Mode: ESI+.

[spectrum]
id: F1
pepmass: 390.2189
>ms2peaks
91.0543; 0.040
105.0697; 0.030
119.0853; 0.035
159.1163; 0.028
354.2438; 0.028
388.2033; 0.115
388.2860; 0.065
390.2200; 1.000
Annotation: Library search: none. No confident formula. Mass differences fit HCl to 354.2438. Low-mass fragments fit 159.1163 C12H15+, 119.0853 C9H11+, 105.0697 C8H9+, 91.0543 C7H7+. Commonly read as 91.0543 (benzyl or tropylium), though other structures fit. It comes off at 415 s.

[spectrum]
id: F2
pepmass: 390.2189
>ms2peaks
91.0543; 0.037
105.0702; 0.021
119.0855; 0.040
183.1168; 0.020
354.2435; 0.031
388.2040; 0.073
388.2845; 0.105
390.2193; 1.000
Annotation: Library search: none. No confident formula. Mass differences fit HCl to 354.2435. Low-mass fragments fit 119.0855 C9H11+, 105.0702 C8H9+, 91.0543 C7H7+. Commonly read as 91.0543 (benzyl or tropylium), though other structures fit. It comes off at 416 s.

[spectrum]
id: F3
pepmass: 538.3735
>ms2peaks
95.0854; 0.009 <C7H11+>
110.0966; 0.012 <C7H12N+>
112.1130; 0.007 <C7H14N+>
128.1074; 0.014 <C7H14NO+>
220.2072; 0.006 <C15H26N+>
334.2741; 0.018 <C21H36NO2+>
348.2898; 0.007 <C22H38NO2+>
364.2861; 0.010 <C22H38NO3+>
378.3019; 0.009 <C23H40NO3+>
502.3524; 0.025 <C30H48NO5+ (loss of 2 H2O)>
520.3635; 0.137 <C30H50NO6+ (loss of H2O)>
521.3676; 0.044
522.3714; 0.007
538.3737; 1.000 <C30H52NO7+ (precursor)>
Annotation: Ion formula probably C30H52NO7+. It comes off at 418 s.

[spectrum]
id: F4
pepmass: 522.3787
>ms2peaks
86.0961; 0.036 <C5H12N+>
504.3680; 0.110 <C30H50NO5+ (loss of H2O)>
505.3710; 0.033
522.3787; 1.000 <C30H52NO6+ (precursor)>
Annotation: Ion formula probably C30H52NO6+. It comes off at 439 s.
Candidates for C30H48O6 [M+NH4]+, with the chance of each: CC12CCC(C(C)(C)O)(OCC34CCC56CC57CCC(O)C(C)(C)C7CCC6C3(C)C(O)C(O)C14)O2, p=26%; CC1C(O)C2OC3(OC2C(C)(C)O)C1C1(C)CCC24CC25CCC(O)C(C)(C)C5CCC4C1(C)C3O, p=7%; other, p=67%

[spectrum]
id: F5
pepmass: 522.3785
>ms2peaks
158.0916; 0.028
504.3693; 0.095 <C30H50NO5+ (loss of H2O)>
505.3698; 0.035
522.3793; 1.000 <C30H52NO6+ (precursor)>
Annotation: Likely formula C30H51NO6 ([M+H]+, ion C30H52NO6+). This scan alone may not settle the call. It comes off at 440 s.

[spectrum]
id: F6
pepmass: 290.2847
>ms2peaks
81.0706; 0.039 <C6H9+>
84.0809; 0.378 <C5H10N+>
95.0857; 0.041 <C7H11+>
109.1008; 0.035 <C8H13+>
123.0446; 0.085
127.0325; 0.067
290.2840; 1.000 <C20H36N+ (precursor)>
Annotation: Ion formula probably C20H36N+. It comes off at 497 s.

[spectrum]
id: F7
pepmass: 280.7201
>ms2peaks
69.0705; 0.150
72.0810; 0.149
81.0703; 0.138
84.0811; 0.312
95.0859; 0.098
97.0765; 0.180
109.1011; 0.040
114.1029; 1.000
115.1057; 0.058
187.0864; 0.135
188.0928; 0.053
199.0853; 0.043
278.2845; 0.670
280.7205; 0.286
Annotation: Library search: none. No confident formula. Low-mass fragments fit 72.0810 C4H10N+, 69.0705 C5H9+. It comes off at 505 s.

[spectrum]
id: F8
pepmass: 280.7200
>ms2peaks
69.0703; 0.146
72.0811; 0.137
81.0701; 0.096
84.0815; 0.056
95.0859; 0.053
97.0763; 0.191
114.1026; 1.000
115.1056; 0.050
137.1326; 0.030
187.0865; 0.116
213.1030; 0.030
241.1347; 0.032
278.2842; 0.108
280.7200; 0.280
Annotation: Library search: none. No confident formula. Low-mass fragments fit 72.0811 C4H10N+, 69.0703 C5H9+. It comes off at 509 s.

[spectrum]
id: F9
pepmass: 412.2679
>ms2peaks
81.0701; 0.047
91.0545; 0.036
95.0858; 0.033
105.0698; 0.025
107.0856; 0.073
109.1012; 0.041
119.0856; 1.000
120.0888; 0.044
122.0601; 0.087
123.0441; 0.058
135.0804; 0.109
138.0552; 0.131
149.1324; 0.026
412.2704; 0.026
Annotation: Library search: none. Candidate ion formulas, none certain: C22H38NO6+ 0.64. If C22H38NO6+: assigned ions: 138.0552 C7H8NO2+, 135.0804 C9H11O+, 123.0441 C7H7O2+, 122.0601 C7H8NO+, 119.0856 C9H11+, 109.1012 C8H13+, 107.0856 C8H11+, 81.0701 C6H9+. It comes off at 515 s.

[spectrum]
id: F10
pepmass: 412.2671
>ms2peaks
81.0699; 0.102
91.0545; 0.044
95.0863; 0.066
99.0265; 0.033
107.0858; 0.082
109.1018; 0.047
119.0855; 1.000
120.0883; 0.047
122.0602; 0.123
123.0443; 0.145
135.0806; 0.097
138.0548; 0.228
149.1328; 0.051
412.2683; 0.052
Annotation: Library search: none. Candidate ion formulas, none certain: C22H38NO6+ 0.36. Low-mass fragments fit 149.1328 C11H17+, 119.0855 C9H11+, 107.0858 C8H11+, 95.0863 C7H11+, 81.0699 C6H9+. It comes off at 518 s.

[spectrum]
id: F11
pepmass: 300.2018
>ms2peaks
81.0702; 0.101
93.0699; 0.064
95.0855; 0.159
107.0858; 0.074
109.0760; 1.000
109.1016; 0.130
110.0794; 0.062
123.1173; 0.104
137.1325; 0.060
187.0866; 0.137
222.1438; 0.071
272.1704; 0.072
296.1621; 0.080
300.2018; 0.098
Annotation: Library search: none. No confident formula. Low-mass fragments fit 123.1173 C9H15+, 109.1016 C8H13+, 109.0760 C6H9N2+, 107.0858 C8H11+, 95.0855 C7H11+, 93.0699 C7H9+, 81.0702 C6H9+. It comes off at 519 s.

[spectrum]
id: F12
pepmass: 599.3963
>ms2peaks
109.0762; 0.137
296.1624; 0.104
307.1553; 0.162 <C17H23O5+>
308.1590; 0.034
321.1717; 0.235 <C18H25O5+>
322.1743; 0.047
333.2079; 0.180 <C20H29O4+>
335.1870; 0.113 <C19H27O5+>
349.2033; 0.044
350.2102; 0.181
351.2127; 0.049
555.4064; 0.431 <C35H55O5+ (loss of CO2)>
556.4102; 0.158
599.3955; 1.000 <C36H55O7+ (precursor)>
Annotation: Ion formula probably C36H55O7+. This scan alone may not settle the call. It comes off at 520 s.

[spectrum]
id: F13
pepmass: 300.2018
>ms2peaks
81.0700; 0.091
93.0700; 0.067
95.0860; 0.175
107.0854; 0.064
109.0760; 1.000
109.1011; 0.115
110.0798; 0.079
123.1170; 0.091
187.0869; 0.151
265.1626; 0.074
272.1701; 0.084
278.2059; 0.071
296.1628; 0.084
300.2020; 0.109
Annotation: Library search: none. No confident formula. Low-mass fragments fit 123.1170 C9H15+, 109.0760 C6H9N2+, 95.0860 C7H11+, 93.0700 C7H9+, 81.0700 C6H9+. It comes off at 521 s.

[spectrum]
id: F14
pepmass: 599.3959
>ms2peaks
109.0764; 0.186
296.1636; 0.103
307.1554; 0.172 <C17H23O5+>
321.1714; 0.241 <C18H25O5+>
322.1736; 0.050
333.2076; 0.167 <C20H29O4+>
334.2092; 0.052
335.1869; 0.136 <C19H27O5+>
349.2027; 0.056 <C20H29O5+>
350.2100; 0.192
351.2127; 0.047
555.4056; 0.419 <C35H55O5+ (loss of CO2)>
556.4092; 0.136
599.3956; 1.000 <C36H55O7+ (precursor)>
Annotation: Ion formula probably C36H55O7+. This scan alone may not settle the call. It comes off at 523 s.

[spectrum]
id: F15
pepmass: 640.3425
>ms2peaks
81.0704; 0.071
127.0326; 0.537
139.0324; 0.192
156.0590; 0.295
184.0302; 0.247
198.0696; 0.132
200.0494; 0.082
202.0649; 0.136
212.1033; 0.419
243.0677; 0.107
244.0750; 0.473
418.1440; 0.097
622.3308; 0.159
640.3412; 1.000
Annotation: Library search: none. Candidate ion formulas, none certain: C35H50N3O6S+ 0.10. Mass differences fit H2O to 622.3308. Low-mass fragments fit 81.0704 C6H9+. It comes off at 526 s.

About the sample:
Species: Ircinia (sponge)
Preparation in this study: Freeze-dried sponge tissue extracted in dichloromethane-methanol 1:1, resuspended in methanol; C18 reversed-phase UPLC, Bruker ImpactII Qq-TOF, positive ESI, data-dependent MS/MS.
Run details: material: frozen sponge tissue; setting: Solomon Islands; extract: dichloromethane-methanol (1:1); method: C18 reversed phase, positive ESI, Bruker ImpactII Qq-TOF
Study: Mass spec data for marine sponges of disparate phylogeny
Keywords: Marine sponge, Natural products
